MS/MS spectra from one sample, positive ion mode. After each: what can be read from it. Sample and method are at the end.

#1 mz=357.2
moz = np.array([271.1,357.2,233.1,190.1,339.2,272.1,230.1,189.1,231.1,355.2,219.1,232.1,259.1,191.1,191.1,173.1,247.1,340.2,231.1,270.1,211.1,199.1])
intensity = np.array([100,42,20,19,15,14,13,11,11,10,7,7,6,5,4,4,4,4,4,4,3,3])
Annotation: Ion formula probably C20H30NaO4+. This scan alone may not settle the call. Observed at 320 s.

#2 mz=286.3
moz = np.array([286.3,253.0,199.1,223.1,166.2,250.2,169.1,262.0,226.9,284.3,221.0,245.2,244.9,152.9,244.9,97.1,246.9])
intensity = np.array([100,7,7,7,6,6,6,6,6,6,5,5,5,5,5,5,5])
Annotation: Ion formula probably C18H40NO+. This scan alone may not settle the call. Observed at 402 s.

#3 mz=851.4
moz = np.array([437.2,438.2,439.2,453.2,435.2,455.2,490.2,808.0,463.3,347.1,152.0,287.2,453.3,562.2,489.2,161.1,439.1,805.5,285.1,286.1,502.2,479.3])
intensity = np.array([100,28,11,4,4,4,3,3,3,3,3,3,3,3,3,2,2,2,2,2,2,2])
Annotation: Ion formula probably C48H60NaO12+. Confidence 0.79. Observed at 227 s.

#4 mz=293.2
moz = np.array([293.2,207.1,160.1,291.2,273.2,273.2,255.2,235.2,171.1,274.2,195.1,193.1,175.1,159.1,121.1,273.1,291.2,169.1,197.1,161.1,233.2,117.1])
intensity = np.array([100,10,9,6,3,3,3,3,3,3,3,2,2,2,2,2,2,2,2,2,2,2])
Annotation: Ion formula probably C16H30NaO3+. This ion alone may not settle the call. Observed at 256 s.

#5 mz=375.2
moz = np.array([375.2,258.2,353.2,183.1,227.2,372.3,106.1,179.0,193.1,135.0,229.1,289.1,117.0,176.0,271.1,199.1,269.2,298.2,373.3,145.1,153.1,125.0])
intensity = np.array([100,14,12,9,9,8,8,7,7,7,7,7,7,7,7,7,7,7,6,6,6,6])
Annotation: Ion formula probably C21H36NaO4+. This ion alone may not settle the call. Observed at 389 s.

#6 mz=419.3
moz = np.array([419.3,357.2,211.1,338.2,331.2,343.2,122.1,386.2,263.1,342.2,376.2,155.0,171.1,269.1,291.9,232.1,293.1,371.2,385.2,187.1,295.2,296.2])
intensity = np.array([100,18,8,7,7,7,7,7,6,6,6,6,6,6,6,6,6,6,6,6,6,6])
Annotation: Ion formula probably C23H40NaO5+. This ion alone may not settle the call. Observed at 386 s.

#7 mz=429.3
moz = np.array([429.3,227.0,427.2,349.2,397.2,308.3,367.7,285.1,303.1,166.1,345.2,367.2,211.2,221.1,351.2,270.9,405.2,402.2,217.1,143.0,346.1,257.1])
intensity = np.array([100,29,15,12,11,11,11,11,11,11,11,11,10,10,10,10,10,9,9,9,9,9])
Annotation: Ion formula probably C22H46NaO6+. This ion alone may not settle the call. Observed at 405 s.

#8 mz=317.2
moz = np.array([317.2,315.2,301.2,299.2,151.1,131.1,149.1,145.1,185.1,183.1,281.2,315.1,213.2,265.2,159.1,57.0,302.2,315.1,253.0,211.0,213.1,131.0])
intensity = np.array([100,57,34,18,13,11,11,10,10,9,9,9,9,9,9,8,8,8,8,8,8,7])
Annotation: Ion formula probably C20H29O3+. This scan alone may not settle the call. Observed at 345 s.

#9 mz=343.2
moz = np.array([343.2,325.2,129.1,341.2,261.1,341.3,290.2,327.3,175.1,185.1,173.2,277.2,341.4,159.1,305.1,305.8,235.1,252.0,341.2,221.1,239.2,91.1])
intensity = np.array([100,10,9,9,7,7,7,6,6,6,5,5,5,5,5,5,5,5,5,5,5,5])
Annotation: Ion formula probably C22H31O3+. This scan alone may not settle the call. Observed at 335 s.

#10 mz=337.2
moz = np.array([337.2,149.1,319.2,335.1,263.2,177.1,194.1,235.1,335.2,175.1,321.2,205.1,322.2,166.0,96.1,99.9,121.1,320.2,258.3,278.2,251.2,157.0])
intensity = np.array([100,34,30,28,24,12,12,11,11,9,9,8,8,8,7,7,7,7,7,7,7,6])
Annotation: Ion formula probably C20H33O4+. This scan alone may not settle the call. Observed at 371 s.

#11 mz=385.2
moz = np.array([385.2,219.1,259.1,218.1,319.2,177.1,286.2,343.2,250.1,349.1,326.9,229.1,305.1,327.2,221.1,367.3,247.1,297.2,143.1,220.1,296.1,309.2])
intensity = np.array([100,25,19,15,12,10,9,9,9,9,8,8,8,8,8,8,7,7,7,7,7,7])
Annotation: Ion formula probably C24H33O4+. This scan alone may not settle the call. Observed at 381 s.

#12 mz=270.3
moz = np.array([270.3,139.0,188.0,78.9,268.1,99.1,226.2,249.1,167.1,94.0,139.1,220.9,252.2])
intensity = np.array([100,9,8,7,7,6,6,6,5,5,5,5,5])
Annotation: Ion formula probably C18H40N+. This scan alone may not settle the call. Observed at 394 s.

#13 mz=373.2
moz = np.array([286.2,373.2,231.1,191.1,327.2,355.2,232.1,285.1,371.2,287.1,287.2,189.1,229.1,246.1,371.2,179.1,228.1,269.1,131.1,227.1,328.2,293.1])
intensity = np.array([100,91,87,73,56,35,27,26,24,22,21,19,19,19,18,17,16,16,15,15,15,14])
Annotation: Ion formula probably C20H30NaO5+. This scan alone may not settle the call. Confidence 0.64. Observed at 204 s.

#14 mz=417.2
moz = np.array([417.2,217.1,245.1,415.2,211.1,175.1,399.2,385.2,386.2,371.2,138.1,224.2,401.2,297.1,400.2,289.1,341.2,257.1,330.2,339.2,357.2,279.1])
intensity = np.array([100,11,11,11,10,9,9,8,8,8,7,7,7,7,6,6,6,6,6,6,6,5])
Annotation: Ion formula probably C22H34NaO6+. Confidence 0.58. Observed at 223 s.

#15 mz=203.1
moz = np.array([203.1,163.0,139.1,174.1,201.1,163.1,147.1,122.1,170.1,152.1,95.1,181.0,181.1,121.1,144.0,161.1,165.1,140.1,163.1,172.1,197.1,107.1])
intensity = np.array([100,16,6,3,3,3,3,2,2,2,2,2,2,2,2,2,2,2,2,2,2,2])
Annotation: Ion formula probably C11H16NaO2+. This ion alone may not settle the call. Observed at 196 s.

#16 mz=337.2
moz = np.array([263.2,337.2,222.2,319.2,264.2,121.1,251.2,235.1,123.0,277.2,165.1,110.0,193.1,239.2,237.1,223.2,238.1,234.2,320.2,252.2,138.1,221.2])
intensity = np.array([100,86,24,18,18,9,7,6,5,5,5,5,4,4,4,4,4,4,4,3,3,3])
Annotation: A weak lead: FA 18:1;O2, C18H34O4, [M+Na]+. Confidence 0.56. Observed at 439 s.

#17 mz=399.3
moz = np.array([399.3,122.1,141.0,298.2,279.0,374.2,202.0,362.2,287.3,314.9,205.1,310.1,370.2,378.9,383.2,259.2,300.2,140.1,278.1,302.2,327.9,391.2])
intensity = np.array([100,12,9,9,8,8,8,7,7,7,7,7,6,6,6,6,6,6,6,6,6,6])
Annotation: Composition C21H44NaO5+; not identified further. This ion alone may not settle the call. Observed at 417 s.

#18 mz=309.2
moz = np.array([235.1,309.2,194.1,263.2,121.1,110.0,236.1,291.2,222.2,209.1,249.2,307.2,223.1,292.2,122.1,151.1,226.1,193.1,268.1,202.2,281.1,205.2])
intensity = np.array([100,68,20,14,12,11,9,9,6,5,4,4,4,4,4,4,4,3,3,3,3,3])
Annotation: Likely formula C16H30O4 ([M+Na]+, ion C16H30NaO4+). Confidence 0.83. Observed at 369 s.

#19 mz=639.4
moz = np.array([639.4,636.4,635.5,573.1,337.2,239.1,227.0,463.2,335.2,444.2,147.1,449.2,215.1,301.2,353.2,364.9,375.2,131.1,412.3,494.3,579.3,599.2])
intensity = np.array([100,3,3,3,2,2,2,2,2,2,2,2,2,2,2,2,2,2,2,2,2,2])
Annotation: Ion formula probably C33H60NaO10+. This ion alone may not settle the call. Observed at 380 s.

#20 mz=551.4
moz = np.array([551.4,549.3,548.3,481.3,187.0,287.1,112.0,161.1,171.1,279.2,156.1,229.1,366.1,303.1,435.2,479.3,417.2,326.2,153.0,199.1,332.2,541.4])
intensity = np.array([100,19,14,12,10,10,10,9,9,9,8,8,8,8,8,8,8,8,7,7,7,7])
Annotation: Ion formula probably C29H52NaO8+. This ion alone may not settle the call. Observed at 378 s.

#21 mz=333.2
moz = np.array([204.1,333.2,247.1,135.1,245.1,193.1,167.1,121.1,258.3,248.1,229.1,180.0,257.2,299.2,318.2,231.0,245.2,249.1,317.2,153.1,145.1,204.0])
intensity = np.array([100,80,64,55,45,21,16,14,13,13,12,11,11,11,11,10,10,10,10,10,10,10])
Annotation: Likely formula C18H30O4 ([M+Na]+, ion C18H30NaO4+). This scan alone may not settle the call. Confidence 0.73. Observed at 306 s.

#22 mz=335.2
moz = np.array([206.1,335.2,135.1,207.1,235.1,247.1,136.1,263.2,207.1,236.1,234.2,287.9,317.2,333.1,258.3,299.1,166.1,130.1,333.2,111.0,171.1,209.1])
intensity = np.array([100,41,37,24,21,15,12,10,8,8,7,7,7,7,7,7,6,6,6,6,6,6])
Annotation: Likely formula C18H32O4 ([M+Na]+, ion C18H32NaO4+). This scan alone may not settle the call. Confidence 0.70. Observed at 338 s.

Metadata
Species: Cyanobacteria
Acquired on: maXis
Preparation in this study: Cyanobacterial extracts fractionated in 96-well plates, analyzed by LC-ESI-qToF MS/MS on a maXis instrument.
Run details: method: LC-ESI-qToF MS/MS, maXis
Project: Cyanobacteria
